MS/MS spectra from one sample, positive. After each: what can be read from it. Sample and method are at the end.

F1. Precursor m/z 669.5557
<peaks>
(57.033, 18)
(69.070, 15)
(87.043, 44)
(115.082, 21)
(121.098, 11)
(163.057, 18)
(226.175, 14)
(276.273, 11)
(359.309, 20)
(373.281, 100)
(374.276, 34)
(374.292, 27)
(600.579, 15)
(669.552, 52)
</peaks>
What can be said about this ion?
Fragments with one fitting formula: 87.043 C4H7O2+, 69.070 C5H9+, 57.033 C3H5O+. Elutes at 288 s.

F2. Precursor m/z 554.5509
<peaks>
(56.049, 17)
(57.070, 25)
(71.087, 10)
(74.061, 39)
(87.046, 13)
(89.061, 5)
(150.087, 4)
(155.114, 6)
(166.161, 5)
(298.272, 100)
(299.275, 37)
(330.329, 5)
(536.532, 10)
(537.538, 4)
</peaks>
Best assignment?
Fragments with one fitting formula: 74.061 C3H8NO+, 57.070 C4H9+, 56.049 C3H6N+. Formula candidates: C35H72NO3+ (score 0.79, explains 57%). The first would be C35H71NO3 as [M+H]+. Elutes at 291 s.

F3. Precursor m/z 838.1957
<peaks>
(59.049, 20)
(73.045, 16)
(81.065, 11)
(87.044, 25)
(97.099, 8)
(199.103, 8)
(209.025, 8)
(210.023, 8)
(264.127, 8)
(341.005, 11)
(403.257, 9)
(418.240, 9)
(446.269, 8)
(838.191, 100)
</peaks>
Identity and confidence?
Fragments with one fitting formula: 87.044 C4H7O2+, 59.049 C3H7O+. Elutes at 302 s.

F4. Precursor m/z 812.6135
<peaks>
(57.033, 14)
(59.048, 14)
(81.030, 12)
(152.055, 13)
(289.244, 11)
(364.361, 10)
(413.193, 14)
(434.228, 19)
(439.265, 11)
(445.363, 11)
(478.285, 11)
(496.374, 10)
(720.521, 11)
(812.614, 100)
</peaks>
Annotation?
Fragments with one fitting formula: 59.048 C3H7O+, 57.033 C3H5O+. Elutes at 311 s.

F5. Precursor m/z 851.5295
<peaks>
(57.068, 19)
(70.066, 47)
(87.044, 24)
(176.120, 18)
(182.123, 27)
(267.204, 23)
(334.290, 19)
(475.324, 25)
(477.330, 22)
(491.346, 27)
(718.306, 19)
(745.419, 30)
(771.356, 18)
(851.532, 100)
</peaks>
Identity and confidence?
Fragments with one fitting formula: 87.044 C4H7O2+, 70.066 C4H8N+. Commonly read as 70.066 (proline immonium), though other structures fit. Elutes at 321 s.

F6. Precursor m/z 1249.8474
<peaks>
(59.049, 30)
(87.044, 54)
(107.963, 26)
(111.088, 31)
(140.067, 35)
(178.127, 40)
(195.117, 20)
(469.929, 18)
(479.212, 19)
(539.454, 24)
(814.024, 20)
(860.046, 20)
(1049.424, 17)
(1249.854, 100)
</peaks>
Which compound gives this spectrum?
Fragments with one fitting formula: 87.044 C4H7O2+, 59.049 C3H7O+. Elutes at 347 s.

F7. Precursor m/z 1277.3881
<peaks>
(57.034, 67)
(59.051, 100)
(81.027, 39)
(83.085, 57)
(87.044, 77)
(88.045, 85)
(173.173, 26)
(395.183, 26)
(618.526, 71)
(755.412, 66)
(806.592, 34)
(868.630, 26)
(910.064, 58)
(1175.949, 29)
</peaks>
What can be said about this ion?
Fragments with one fitting formula: 87.044 C4H7O2+, 59.051 C3H7O+, 57.034 C3H5O+. Elutes at 356 s.

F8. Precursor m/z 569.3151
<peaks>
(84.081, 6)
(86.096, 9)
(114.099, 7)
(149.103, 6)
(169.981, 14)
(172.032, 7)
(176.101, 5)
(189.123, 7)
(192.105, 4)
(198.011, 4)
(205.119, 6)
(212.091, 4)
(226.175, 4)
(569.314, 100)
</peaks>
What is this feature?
Fragments with one fitting formula: 86.096 C5H12N+, 84.081 C5H10N+. Commonly read as 86.096 (leucine or isoleucine immonium), 84.081 (lysine or pipecolate immonium), though other structures fit. Elutes at 362 s.

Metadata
Species named by the depositors: Marine sponges, algae and tunicates
Study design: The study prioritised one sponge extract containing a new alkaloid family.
This injection: extract: n-BuOH partition of EtOH extract; material: marine sponge n-BuOH extract; method: UPLC-QTOF MS/MS, Agilent 6545
Title: Marine Specimens Lab
MassIVE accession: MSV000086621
